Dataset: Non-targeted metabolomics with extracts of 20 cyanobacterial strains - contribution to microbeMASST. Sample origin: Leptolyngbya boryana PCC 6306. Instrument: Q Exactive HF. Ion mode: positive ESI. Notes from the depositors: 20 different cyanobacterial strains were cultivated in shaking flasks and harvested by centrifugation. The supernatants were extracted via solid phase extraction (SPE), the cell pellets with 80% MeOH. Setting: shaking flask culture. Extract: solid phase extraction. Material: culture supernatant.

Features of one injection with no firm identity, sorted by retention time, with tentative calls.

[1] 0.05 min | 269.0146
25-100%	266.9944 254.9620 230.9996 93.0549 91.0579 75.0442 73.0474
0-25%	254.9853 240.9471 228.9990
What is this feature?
No formula scored well. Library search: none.

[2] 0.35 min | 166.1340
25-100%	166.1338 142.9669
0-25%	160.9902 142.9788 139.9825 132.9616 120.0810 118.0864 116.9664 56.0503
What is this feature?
Low-mass fragments fit 120.0810 C8H10N+. No formula scored well. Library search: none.

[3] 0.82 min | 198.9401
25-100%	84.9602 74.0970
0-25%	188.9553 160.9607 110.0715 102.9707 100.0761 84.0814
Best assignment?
No formula scored well. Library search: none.

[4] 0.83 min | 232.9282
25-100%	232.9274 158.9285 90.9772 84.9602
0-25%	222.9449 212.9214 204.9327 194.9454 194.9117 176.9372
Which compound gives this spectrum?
Reads as inorganic or metal-containing ion.

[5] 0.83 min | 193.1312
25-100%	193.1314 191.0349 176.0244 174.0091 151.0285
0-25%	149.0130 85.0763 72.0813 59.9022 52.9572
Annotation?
Ion formula C9H18N2NaO+; adduct and structure open. Another ion of the same compound would help confirm this.

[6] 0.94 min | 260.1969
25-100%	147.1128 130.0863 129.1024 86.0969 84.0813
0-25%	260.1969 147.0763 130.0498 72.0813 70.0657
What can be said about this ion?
C12H26N3O3+; most likely C12H25N3O3 as [M+H]+. No structure assigned. Class: Carboxylic acids and derivatives.
Structure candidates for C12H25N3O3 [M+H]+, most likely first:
- isoleucyl-lysine, CCC(C)C(N)C(=O)NC(CCCCN)C(=O)O (0.20)
- leucyllysine, CC(C)CC(N)C(=O)NC(CCCCN)C(=O)O (0.12)
- not listed (0.68)

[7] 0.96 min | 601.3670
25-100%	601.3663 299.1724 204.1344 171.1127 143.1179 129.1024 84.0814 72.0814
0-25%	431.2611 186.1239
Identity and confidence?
Low-mass fragments fit 143.1179 C7H15N2O+, 129.1024 C6H13N2O+, 84.0814 C5H10N+, 72.0814 C4H10N+. No formula scored well. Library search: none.

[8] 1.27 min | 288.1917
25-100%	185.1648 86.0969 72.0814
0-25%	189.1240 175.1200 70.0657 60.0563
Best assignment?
Fragment formulas: 185.1648 C10H21N2O+, 86.0969 C5H12N+, 72.0814 C4H10N+, 70.0657 C4H8N+. [M+H]+ of C13H25N3O4; a weak lead is Ile-Val-Gly, CCC(C)C(N)C(=O)NC(C(=O)NCC(=O)O)C(C)C or something close to it. Class: Polypeptides.
Structure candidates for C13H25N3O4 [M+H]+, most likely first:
- Ile-Val-Gly, CCC(C)C(N)C(=O)NC(C(=O)NCC(=O)O)C(C)C (0.43)
- Val-Ile-Gly, CCC(C)C(NC(=O)C(N)C(C)C)C(=O)NCC(=O)O (0.04)
- not listed (0.53)

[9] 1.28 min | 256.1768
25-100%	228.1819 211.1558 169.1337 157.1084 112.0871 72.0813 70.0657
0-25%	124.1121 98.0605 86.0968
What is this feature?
Mass differences fit CO to 228.1819, CH3NO to 211.1558. Ion formula probably C11H22N5O2+.

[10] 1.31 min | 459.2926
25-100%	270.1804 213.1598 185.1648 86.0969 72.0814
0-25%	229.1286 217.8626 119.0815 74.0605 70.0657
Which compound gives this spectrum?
Low-mass fragments fit 119.0815 C4H11N2O2+, 86.0969 C5H12N+, 74.0605 C3H8NO+, 72.0814 C4H10N+, 70.0657 C4H8N+. No formula scored well. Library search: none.

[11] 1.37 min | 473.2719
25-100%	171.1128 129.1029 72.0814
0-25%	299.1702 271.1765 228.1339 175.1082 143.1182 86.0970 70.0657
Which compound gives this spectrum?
Low-mass fragments fit 171.1128 C8H15N2O2+, 143.1182 C7H15N2O+, 129.1029 C6H13N2O+, 72.0814 C4H10N+, 70.0657 C4H8N+. Ranked ion formulas (unconfirmed): C20H37N6O7+, score 0.12. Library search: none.

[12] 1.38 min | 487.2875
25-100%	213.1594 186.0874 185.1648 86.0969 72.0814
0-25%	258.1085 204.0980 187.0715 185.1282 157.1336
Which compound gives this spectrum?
Main product ions: 187.0715 C7H11N2O4+, 186.0874 C7H12N3O3+, 185.1648 C10H21N2O+, 157.1336 C8H17N2O+, 86.0969 C5H12N+, 72.0814 C4H10N+. C21H39N6O7+; most likely C21H38N6O7 as [M+H]+. No structure assigned.

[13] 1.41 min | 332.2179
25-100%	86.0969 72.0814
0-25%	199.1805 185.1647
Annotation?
Peaks explained: 199.1805 C11H23N2O+, 185.1647 C10H21N2O+, 86.0969 C5H12N+, 72.0814 C4H10N+. C15H30N3O5+; most likely C15H29N3O5 as [M+H]+. No structure assigned. Class: Polypeptides.
Structure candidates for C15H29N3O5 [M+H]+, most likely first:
- Ile-Ile-Ser, CCC(C)C(N)C(=O)NC(C(=O)NC(CO)C(=O)O)C(C)CC (0.09)
- Ile-Leu-Ser, CCC(C)C(N)C(=O)NC(CC(C)C)C(=O)NC(CO)C(=O)O (0.08)
- Leu-Ile-Ser, CCC(C)C(NC(=O)C(N)CC(C)C)C(=O)NC(CO)C(=O)O (0.07)
- Leu-Leu-Ser, CC(C)CC(N)C(=O)NC(CC(C)C)C(=O)NC(CO)C(=O)O (0.05)
- not listed (0.71)

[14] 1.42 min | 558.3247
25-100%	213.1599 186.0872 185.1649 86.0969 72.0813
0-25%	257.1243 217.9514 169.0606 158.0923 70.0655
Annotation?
Low-mass fragments fit 86.0969 C5H12N+, 72.0813 C4H10N+, 70.0655 C4H8N+. No formula scored well. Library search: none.

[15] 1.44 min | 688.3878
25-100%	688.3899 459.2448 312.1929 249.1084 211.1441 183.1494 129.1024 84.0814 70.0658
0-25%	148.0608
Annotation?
Low-mass fragments fit 148.0608 C5H10NO4+, 129.1024 C6H13N2O+, 84.0814 C5H10N+, 70.0658 C4H8N+. No formula scored well. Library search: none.

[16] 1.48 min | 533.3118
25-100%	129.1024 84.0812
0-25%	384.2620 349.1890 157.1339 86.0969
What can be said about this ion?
Low-mass fragments fit 157.1339 C8H17N2O+, 129.1024 C6H13N2O+, 86.0969 C5H12N+, 84.0812 C5H10N+. No formula scored well. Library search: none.

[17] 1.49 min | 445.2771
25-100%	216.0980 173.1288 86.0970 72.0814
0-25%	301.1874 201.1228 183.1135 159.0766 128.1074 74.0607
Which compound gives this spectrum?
Low-mass fragments fit 173.1288 C8H17N2O2+, 159.0766 C6H11N2O3+, 128.1074 C7H14NO+, 86.0970 C5H12N+, 72.0814 C4H10N+. Ranked ion formulas (unconfirmed): C19H37N6O6+, score 0.20. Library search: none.

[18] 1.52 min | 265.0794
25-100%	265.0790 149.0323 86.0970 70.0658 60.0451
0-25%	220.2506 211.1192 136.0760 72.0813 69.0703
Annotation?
Peaks explained: 149.0323 C5H6N2NaO2+, 86.0970 C5H12N+, 72.0813 C4H10N+, 70.0658 C4H8N+, 69.0703 C5H9+, 60.0451 C2H6NO+. [M+Na]+ of C10H14N2O5; a weak lead is Thymidine, Cc1cn(C2CC(O)C(CO)O2)c(=O)[nH]c1=O or something close to it.
Structure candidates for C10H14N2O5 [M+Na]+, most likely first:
- Thymidine, Cc1cn(C2CC(O)C(CO)O2)c(=O)[nH]c1=O (0.45)
- Cc1cn(C2OCC(O)C2CO)c(=O)nc1O (0.04)
- not listed (0.51)

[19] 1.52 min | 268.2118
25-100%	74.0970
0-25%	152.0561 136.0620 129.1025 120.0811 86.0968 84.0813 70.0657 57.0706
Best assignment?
Low-mass fragments fit 129.1025 C6H13N2O+, 84.0813 C5H10N+, 74.0970 C4H12N+. No formula scored well. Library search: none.

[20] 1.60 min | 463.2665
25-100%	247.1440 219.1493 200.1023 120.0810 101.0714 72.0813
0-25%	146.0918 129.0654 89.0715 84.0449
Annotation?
Low-mass fragments fit 120.0810 C8H10N+, 101.0714 C4H9N2O+, 89.0715 C3H9N2O+, 84.0449 C4H6NO+, 72.0813 C4H10N+. Ranked ion formulas (unconfirmed): C22H35N6O5+, score 0.15. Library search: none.

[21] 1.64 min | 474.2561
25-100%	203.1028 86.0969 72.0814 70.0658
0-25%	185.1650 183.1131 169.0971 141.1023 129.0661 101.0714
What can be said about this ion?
C20H36N5O8+; most likely C20H35N5O8 as [M+H]+. No structure assigned.

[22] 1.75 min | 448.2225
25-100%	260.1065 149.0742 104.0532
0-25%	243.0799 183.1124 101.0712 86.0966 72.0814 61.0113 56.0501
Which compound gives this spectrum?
Peaks explained: 260.1065 C10H18N3O3S+, 149.0742 C5H13N2OS+, 104.0532 C4H10NS+. Ion formula probably C18H34N5O6S+.

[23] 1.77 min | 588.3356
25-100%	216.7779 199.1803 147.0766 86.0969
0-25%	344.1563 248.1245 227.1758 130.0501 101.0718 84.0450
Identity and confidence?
Low-mass fragments fit 147.0766 C5H11N2O3+, 130.0501 C5H8NO3+, 86.0969 C5H12N+, 84.0450 C4H6NO+. No formula scored well. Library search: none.

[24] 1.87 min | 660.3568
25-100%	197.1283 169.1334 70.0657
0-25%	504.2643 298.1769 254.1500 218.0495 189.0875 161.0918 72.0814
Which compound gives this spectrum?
Low-mass fragments fit 72.0814 C4H10N+, 70.0657 C4H8N+. No formula scored well. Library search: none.

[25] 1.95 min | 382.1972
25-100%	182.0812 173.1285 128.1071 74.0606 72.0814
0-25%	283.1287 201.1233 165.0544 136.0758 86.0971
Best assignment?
Assigned ions: 173.1285 C8H17N2O2+, 72.0814 C4H10N+. [M+H]+ of C18H27N3O6; a weak lead is Val-Thr-Tyr, CC(C)C(N)C(=O)NC(C(=O)NC(Cc1ccc(O)cc1)C(=O)O)C(C)O or something close to it.
Structure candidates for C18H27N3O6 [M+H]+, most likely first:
- Val-Thr-Tyr, CC(C)C(N)C(=O)NC(C(=O)NC(Cc1ccc(O)cc1)C(=O)O)C(C)O (0.52)
- Thr-Val-Tyr, CC(C)C(NC(=O)C(N)C(C)O)C(=O)NC(Cc1ccc(O)cc1)C(=O)O (0.03)
- not listed (0.45)

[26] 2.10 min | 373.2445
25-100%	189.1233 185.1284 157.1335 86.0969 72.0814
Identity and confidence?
[M+H]+ of C17H32N4O5; a weak lead is CCC(C)C(NC(=O)C(C)NC(=O)C(N)C(C)C)C(=O)NC(C)C(=O)O or something close to it.

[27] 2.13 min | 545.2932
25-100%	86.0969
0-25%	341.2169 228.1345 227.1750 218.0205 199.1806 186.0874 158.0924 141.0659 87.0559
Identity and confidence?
Low-mass fragments fit 158.0924 C6H12N3O2+, 141.0659 C6H9N2O2+, 87.0559 C3H7N2O+, 86.0969 C5H12N+. Ranked ion formulas (unconfirmed): C23H41N6O9+, score 0.14. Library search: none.

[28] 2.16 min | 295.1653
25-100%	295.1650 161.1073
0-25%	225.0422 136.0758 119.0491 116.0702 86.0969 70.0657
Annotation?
C15H23N2O4+; most likely C15H22N2O4 as [M+H]+. No structure assigned.
Structure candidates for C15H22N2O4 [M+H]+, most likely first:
- Cc1cc2nc(C)n(CC(O)C(O)C(O)CO)c2cc1C (in silico) (0.16)
- not listed (0.84)

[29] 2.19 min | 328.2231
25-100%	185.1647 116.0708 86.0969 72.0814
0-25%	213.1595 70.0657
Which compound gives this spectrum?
[M+H]+ of C16H29N3O4; a weak lead is Leu-Val-Pro, CC(C)CC(N)C(=O)NC(C(=O)N1CCCC1C(=O)O)C(C)C or something close to it. Class: Carboxylic acids and derivatives.
Structure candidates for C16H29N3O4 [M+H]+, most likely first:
- Ile-Val-Pro, CCC(C)C(N)C(=O)NC(C(=O)N1CCCC1C(=O)O)C(C)C (0.10)
- Val-Ile-Pro, CCC(C)C(NC(=O)C(N)C(C)C)C(=O)N1CCCC1C(=O)O (0.08)
- Leu-Val-Pro, CC(C)CC(N)C(=O)NC(C(=O)N1CCCC1C(=O)O)C(C)C (0.06)
- Val-Leu-Pro, CC(C)CC(NC(=O)C(N)C(C)C)C(=O)N1CCCC1C(=O)O (0.04)
- not listed (0.72)

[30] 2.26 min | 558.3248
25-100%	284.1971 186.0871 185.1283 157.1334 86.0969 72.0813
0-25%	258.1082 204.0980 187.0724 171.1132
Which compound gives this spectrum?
Low-mass fragments fit 171.1132 C8H15N2O2+, 86.0969 C5H12N+, 72.0813 C4H10N+. No formula scored well. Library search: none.

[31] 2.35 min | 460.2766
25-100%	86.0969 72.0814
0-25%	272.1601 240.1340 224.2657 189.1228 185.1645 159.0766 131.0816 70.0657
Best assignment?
Main product ions: 131.0816 C5H11N2O2+, 86.0969 C5H12N+, 72.0814 C4H10N+. Ion formula probably C20H38N5O7+.

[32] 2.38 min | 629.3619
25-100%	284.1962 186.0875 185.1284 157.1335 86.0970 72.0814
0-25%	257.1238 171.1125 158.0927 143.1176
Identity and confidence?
Low-mass fragments fit 158.0927 C6H12N3O2+, 86.0970 C5H12N+, 72.0814 C4H10N+. No formula scored well. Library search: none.

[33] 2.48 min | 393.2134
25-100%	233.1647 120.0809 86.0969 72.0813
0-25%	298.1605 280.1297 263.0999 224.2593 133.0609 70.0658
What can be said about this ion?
Peaks explained: 120.0809 C8H10N+, 86.0969 C5H12N+, 72.0813 C4H10N+. [M+H]+ of C19H28N4O5; a weak lead is Leu-Phe-Asn, CC(C)CC(N)C(=O)NC(Cc1ccccc1)C(=O)NC(CC(N)=O)C(=O)O or something close to it.
Structure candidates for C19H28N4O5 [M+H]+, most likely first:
- Leu-Phe-Asn, CC(C)CC(N)C(=O)NC(Cc1ccccc1)C(=O)NC(CC(N)=O)C(=O)O (0.07)
- Ile-Phe-Asn, CCC(C)C(N)C(=O)NC(Cc1ccccc1)C(=O)NC(CC(N)=O)C(=O)O (0.04)
- not listed (0.89)

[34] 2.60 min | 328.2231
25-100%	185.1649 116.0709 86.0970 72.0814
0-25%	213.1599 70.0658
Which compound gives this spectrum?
[M+H]+ of C16H29N3O4; a weak lead is Leu-Val-Pro, CC(C)CC(N)C(=O)NC(C(=O)N1CCCC1C(=O)O)C(C)C or something close to it. Class: Carboxylic acids and derivatives.
Structure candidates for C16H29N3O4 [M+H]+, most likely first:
- Ile-Val-Pro, CCC(C)C(N)C(=O)NC(C(=O)N1CCCC1C(=O)O)C(C)C (0.10)
- Val-Ile-Pro, CCC(C)C(NC(=O)C(N)C(C)C)C(=O)N1CCCC1C(=O)O (0.08)
- Leu-Val-Pro, CC(C)CC(N)C(=O)NC(C(=O)N1CCCC1C(=O)O)C(C)C (0.06)
- Val-Leu-Pro, CC(C)CC(NC(=O)C(N)C(C)C)C(=O)N1CCCC1C(=O)O (0.04)
- not listed (0.72)
